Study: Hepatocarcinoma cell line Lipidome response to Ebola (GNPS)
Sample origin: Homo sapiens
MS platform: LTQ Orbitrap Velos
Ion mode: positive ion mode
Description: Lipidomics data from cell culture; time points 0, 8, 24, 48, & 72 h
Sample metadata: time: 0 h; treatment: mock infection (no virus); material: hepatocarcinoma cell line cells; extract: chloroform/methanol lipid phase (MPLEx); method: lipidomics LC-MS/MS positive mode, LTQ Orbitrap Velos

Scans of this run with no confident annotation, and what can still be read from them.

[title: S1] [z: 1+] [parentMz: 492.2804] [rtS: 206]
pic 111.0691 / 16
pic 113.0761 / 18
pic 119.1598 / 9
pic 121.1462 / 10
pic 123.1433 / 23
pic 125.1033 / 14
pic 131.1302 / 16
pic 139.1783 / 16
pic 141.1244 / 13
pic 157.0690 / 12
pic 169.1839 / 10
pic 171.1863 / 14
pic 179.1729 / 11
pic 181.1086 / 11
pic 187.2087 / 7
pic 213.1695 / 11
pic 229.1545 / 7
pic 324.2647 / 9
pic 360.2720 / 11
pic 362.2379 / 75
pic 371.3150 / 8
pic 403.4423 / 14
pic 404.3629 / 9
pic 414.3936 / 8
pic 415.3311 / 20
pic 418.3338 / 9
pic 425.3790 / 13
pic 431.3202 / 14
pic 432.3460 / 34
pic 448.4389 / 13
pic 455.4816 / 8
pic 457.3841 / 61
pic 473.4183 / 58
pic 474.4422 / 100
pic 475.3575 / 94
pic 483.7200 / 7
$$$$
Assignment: Tentative composition C23H42NO10+. A better scan would help confirm this. Much of the strong signal is not assigned to this ion.

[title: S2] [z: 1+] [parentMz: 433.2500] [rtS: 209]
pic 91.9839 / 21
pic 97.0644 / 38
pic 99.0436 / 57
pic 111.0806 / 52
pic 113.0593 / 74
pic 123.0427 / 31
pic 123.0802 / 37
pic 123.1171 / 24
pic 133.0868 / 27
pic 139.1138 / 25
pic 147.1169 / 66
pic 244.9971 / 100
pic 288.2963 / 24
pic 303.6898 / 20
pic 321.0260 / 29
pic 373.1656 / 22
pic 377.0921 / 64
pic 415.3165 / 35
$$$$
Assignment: By mass alone: 147.1169 C11H15+, 123.1171 C9H15+, 123.0802 C8H11O+, 113.0593 C6H9O2+, 111.0806 C7H11O+, 97.0644 C6H9O+.

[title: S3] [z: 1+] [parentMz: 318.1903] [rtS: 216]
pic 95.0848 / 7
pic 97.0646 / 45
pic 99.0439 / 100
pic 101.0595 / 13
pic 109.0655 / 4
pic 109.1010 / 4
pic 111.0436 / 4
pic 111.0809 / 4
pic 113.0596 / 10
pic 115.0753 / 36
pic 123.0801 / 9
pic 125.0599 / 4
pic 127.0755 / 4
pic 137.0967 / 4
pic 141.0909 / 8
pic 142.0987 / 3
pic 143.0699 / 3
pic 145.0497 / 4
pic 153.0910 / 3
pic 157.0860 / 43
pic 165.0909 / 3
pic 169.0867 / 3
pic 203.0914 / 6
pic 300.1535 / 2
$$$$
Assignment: Ion C15H28NO6+, likely [M+NH4]+ of C15H24O6; structure open.
Peak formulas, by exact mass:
- 95.0848: C7H11+
- 97.0646: C6H9O+
- 99.0439: C5H7O2+
- 101.0595: C5H9O2+
- 109.0655: C7H9O+
- 109.1010: C8H13+
- 113.0596: C6H9O2+
- 115.0753: C6H11O2+
- 123.0801: C8H11O+
- 137.0967: C9H13O+
- 141.0909: C8H13O2+
- 145.0497: C6H9O4+
- 157.0860: C8H13O3+
- 203.0914: C9H15O5+
Chance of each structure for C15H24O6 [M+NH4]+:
- CC=COC1C(C2COC(C)(C)O2)OC2OC(C)(C)OC21 (0.11)
- something else (0.89)

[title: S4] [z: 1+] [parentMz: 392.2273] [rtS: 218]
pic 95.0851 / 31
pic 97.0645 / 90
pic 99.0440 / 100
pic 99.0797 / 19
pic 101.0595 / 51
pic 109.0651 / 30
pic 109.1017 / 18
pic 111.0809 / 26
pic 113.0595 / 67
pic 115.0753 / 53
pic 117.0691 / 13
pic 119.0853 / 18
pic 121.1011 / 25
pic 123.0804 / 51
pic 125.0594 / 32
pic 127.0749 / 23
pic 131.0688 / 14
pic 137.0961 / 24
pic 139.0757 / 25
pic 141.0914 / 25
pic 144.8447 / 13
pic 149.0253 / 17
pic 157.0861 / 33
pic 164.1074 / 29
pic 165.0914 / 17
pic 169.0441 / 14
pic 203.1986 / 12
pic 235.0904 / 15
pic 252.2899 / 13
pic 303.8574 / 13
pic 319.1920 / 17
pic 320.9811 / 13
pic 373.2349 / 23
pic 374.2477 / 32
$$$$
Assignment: Tentative composition C18H34NO8+.
Peak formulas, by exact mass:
- 95.0851: C7H11+
- 97.0645: C6H9O+
- 99.0440: C5H7O2+
- 99.0797: C6H11O+
- 101.0595: C5H9O2+
- 109.0651: C7H9O+
- 109.1017: C8H13+
- 111.0809: C7H11O+
- 113.0595: C6H9O2+
- 115.0753: C6H11O2+
- 117.0691: C9H9+
- 119.0853: C9H11+
- 121.1011: C9H13+
- 123.0804: C8H11O+
- 125.0594: C7H9O2+
- 127.0749: C7H11O2+
- 137.0961: C9H13O+
- 139.0757: C8H11O2+
- 141.0914: C8H13O2+
- 157.0861: C8H13O3+
- 164.1074: C10H14NO+
- 165.0914: C10H13O2+

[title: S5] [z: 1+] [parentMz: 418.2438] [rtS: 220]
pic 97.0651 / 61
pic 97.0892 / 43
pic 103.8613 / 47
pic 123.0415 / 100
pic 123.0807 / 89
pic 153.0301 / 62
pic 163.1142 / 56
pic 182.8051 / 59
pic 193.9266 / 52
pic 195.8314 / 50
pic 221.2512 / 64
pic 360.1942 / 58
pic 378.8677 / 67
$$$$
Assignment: Tentative composition C20H36NO8+. A better scan would help confirm this. Much of the strong signal is not assigned to this ion.

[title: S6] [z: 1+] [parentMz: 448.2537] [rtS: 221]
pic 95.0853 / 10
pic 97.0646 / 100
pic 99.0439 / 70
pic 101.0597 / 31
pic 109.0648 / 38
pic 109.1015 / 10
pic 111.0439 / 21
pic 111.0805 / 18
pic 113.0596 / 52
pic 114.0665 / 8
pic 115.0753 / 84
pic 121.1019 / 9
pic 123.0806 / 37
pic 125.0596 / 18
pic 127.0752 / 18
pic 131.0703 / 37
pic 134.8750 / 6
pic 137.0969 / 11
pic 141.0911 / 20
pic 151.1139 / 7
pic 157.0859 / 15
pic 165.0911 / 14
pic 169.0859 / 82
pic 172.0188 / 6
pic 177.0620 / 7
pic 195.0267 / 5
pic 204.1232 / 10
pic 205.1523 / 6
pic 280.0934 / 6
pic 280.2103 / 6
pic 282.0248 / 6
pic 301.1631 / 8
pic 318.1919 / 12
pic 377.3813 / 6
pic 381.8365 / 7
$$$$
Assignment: Tentative composition C21H38NO9+.
Peak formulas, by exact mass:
- 95.0853: C7H11+
- 97.0646: C6H9O+
- 99.0439: C5H7O2+
- 101.0597: C5H9O2+
- 109.0648: C7H9O+
- 109.1015: C8H13+
- 111.0439: C6H7O2+
- 111.0805: C7H11O+
- 113.0596: C6H9O2+
- 115.0753: C6H11O2+
- 121.1019: C9H13+
- 123.0806: C8H11O+
- 125.0596: C7H9O2+
- 127.0752: C7H11O2+
- 131.0703: C6H11O3+
- 137.0969: C9H13O+
- 141.0911: C8H13O2+
- 157.0859: C8H13O3+
- 165.0911: C10H13O2+
- 169.0859: C9H13O3+
- 204.1232: C9H18NO4+
- 318.1919: C15H28NO6+

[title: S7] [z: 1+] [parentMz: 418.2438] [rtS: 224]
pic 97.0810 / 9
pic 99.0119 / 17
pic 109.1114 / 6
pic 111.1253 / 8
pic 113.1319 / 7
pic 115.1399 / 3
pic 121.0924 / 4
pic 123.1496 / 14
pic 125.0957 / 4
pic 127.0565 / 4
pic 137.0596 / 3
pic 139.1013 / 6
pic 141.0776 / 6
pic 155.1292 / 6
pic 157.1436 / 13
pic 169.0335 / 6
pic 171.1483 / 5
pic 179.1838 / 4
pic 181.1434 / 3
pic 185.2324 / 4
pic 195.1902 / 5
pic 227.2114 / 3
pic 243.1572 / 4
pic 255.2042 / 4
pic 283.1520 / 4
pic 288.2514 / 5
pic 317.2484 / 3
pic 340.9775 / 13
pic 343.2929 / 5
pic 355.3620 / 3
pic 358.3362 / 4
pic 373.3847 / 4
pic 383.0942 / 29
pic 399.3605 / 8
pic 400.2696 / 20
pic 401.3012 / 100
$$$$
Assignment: By mass alone: 155.1292 C7H15N4+, 113.1319 C8H17+.

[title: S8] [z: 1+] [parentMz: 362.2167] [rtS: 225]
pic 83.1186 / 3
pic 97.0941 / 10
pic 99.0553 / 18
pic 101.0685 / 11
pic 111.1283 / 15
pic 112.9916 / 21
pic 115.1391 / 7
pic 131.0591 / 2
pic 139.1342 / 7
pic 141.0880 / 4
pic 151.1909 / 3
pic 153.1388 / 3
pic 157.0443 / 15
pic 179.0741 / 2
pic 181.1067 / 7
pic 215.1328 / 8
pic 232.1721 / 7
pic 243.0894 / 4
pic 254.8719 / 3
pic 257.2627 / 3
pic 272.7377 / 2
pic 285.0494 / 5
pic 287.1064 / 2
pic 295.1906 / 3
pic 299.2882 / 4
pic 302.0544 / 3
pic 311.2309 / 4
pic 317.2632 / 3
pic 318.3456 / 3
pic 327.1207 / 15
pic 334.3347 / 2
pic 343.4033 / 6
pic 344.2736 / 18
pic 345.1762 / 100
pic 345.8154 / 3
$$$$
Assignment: The ion is C17H32NO7+. A better scan would help confirm this.
